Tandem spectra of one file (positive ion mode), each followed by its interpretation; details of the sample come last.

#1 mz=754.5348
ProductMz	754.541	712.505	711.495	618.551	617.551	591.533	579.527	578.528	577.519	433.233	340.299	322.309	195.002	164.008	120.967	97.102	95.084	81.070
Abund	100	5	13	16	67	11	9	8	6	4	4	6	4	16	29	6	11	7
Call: A weak lead: PE 35:1, C40H78NO8P, [M+Na]+. A better scan would help confirm this. (p = 0.67). tR 7.8 min.
Assigned peaks: 81.070 C6H9+; 97.102 C7H13+; 164.008 C2H8NNaO4P+; 195.002 C3H9NaO6P+; 711.495 C38H73NaO8P+ (C2H5N lost); 754.541 C40H78NNaO8P+ precursor

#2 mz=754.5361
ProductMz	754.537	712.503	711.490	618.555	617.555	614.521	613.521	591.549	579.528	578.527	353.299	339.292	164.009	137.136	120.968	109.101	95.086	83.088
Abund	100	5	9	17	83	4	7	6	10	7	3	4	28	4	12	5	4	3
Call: A weak lead: PE 35:1, C40H78NO8P, [M+Na]+. (p = 0.58). tR 7.8 min.
Assigned peaks: 95.086 C7H11+; 109.101 C8H13+; 120.968 C2H2O4P+; 164.009 C2H8NNaO4P+; 591.549 C35H76O4P+; 614.521 C34H74NNaO4P+; 711.490 C38H73NaO8P+ (C2H5N lost); 754.537 C40H78NNaO8P+ precursor

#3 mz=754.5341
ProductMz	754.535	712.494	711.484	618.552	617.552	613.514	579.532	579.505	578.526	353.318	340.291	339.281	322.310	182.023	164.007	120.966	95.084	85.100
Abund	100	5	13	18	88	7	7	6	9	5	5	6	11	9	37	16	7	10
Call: A weak lead: PE 35:1, C40H78NO8P, [M+Na]+. A better scan would help confirm this. (p = 0.59). tR 7.9 min.
Assigned peaks: 85.100 C6H13+; 613.514 C38H70NaO4+; 712.494 C37H72NNaO8P+ (C3H6 lost); 754.535 C40H78NNaO8P+ precursor

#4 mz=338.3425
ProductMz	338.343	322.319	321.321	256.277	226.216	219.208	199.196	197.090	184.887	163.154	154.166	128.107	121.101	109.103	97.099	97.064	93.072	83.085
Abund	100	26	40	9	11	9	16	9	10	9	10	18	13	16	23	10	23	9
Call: The ion is C22H44NO+. tR 7.9 min.

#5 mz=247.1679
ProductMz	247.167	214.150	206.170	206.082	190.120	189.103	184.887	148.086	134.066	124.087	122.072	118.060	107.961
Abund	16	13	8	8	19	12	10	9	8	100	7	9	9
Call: The ion is C12H19N6+. A better scan would help confirm this. (p = 0.95). tR 7.9 min.
Assigned peaks: 122.072 C6H8N3+; 124.087 C6H10N3+; 148.086 C8H10N3+ (C4H9N3 lost); 247.167 C12H19N6+ precursor

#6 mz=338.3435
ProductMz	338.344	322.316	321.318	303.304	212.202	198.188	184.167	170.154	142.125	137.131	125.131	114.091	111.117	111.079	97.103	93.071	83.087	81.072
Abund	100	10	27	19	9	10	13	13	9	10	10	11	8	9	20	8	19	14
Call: The ion is C22H44NO+. A better scan would help confirm this. tR 7.9 min.

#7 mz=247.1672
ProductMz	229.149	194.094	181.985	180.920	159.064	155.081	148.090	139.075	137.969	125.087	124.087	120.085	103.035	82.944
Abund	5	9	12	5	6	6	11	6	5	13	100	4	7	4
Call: The ion is C12H19N6+. A better scan would help confirm this. (p = 0.97). tR 7.9 min.
Assigned peaks: 124.087 C6H10N3+

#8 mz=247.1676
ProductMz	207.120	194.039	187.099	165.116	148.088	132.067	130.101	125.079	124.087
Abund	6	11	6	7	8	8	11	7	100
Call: The ion is C12H19N6+. A better scan would help confirm this. (p = 0.97). tR 8.0 min.
Assigned peaks: 124.087 C6H10N3+; 148.088 C8H10N3+ (C4H9N3 lost); 187.099 C10H11N4+ (C2H8N2 lost)

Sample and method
Species: Escherichia coli
Mass spectrometer: maXis 4G
Preparation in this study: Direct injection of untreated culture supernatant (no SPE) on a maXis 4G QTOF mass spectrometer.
Run details: setting: American Gut bloom isolates; method: direct injection, maXis 4G; material: culture supernatant; extract: untreated, no SPE
Title: AMG Bloom Attack untreated supernatant
Repository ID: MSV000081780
